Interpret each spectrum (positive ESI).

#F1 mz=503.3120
strong (>30%): 205.158 [C14H21O+] 265.146 175.148 [C13H19+] 187.150 [C14H19+] 175.158 485.324
medium (5-30%): 295.206 [C21H27O+] 441.305 223.172 247.144 [C14H19N2O2+] 177.167 145.099 205.169 [C13H21N2+] 171.122 147.117 [C11H15+] 467.325 206.160 389.238
Identity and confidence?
Ion formula probably C28H43N2O6+. Estimated probability 0.58. Retention time: 6.3 min.

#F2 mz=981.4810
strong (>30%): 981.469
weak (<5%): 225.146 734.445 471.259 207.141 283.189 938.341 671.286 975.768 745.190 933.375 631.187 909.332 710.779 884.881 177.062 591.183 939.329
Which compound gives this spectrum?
Ion formula probably C48H78KO18+. Retention time: 4.3 min.

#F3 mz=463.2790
strong (>30%): 267.174 [C19H23O+ (C6H16N2O5 lost)]
medium (5-30%): 285.190 268.181 463.280 [precursor] 249.174 445.303
weak (<5%): 225.140 161.096 185.130 445.287
Identity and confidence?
Ion formula probably C25H39N2O6+. Estimated probability 0.58. Retention time: 7.2 min.

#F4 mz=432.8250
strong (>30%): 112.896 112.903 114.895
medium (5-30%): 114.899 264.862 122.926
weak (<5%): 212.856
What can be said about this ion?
Likely inorganic or metal-containing ion. Estimated probability 0.65. Retention time: 0.4 min.

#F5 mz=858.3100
strong (>30%): 295.104 [C11H19O9+] 265.091 [C10H17O8+] 427.145 [C16H27O13+] 265.101 [C21H13+] 229.075
medium (5-30%): 247.082 [C10H15O7+] 115.038 [C5H7O3+] 397.131 259.086 858.320 115.044 241.076 211.068 97.029 [C5H5O2+] 259.077 [C18H11O2+] 247.095 [C14H15O4+] 325.112 [C12H21O10+] 163.059 [C6H11O5+]
Identity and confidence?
Ion formula probably C31H56NO26+. Estimated probability 0.80. Retention time: 0.5 min.

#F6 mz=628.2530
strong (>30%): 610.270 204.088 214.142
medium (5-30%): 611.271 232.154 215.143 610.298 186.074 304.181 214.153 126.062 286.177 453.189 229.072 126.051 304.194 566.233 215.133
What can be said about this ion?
Ion formula probably C24H42N3O16+. Retention time: 0.5 min.

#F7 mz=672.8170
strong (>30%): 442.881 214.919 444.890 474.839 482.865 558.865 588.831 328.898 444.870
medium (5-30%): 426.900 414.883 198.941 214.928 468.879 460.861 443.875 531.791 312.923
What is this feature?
Likely inorganic or metal-containing ion. Estimated probability 0.65. Retention time: 0.4 min.

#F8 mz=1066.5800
strong (>30%): 593.385 [C30H57O11+] 575.376 471.350
medium (5-30%): 453.337 [C30H45O3+] 594.386 259.084 576.381 575.354 454.348 [C33H44N+] 594.410 887.486 472.353 725.436 [C35H65O15+] 295.112 [C22H15O+] 726.435 765.456 [C38H69O15+]
weak (<5%): 888.470 576.412
Annotation?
Ion formula probably C51H88NO22+. Estimated probability 0.90. Retention time: 7.0 min.

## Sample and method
Source given for the study: cover crops
Preparation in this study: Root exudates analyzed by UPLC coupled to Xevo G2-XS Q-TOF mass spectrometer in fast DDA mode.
Material: root exudate
Study: CoverCrop RootExudates LCMS/MS DDA
MassIVE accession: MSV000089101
